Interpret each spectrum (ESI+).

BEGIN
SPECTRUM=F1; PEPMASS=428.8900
• 98.9841 -> 100
• 208.9527 -> 50 "C3H8Cl2O4P+"
• 359.0277 -> 15
• 341.0172 -> 11
• 318.9218 -> 9
• 149.0443 -> 5
• 128.9530 -> 2
• 225.0436 -> 1
• 137.0001 -> 1
END
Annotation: Likely Tris(1,3-dichloro-2-propyl) phosphate, O=P(OC(CCl)CCl)(OC(CCl)CCl)OC(CCl)CCl or a close isomer (C9H15Cl6O4P, [M+H]+). Likely class: Organic phosphoric acids and derivatives. tR 0.6 min.
Possible structures for C9H15Cl6O4P [M+H]+ (probability): Tris(1,3-dichloro-2-propyl) phosphate, O=P(OC(CCl)CCl)(OC(CCl)CCl)OC(CCl)CCl: 0.40; other: 0.60

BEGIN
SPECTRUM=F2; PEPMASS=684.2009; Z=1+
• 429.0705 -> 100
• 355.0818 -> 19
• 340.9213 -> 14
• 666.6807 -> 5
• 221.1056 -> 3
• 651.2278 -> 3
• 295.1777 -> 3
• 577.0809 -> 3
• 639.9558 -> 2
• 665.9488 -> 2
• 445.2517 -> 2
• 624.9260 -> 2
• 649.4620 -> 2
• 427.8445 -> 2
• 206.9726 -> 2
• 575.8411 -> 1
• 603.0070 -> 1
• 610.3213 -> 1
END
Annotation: Likely siloxane background ion. A better scan would help confirm this. tR 0.8 min.

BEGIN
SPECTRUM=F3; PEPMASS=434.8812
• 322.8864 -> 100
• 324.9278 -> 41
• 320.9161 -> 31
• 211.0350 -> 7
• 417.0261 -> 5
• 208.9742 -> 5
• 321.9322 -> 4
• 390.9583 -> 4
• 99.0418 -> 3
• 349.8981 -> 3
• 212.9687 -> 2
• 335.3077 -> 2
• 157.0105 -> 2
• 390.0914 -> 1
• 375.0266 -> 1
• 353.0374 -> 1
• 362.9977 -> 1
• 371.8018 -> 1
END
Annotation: Likely inorganic or metal-containing ion. A better scan would help confirm this. tR 0.8 min.

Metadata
Species: Mus musculus
MS platform: LTQ Orbitrap Velos
Preparation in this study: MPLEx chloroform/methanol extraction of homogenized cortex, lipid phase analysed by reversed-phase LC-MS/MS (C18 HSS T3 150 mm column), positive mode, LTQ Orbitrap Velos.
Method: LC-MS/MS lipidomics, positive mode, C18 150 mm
Time: 4 days
Strain: C57BL/6J
Extract: MPLEx chloroform/methanol, lipid phase
Treatment: mock (PBS)
Material: brain cortex
Title: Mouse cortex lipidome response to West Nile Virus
Keywords: omics, lipidomics, WNV
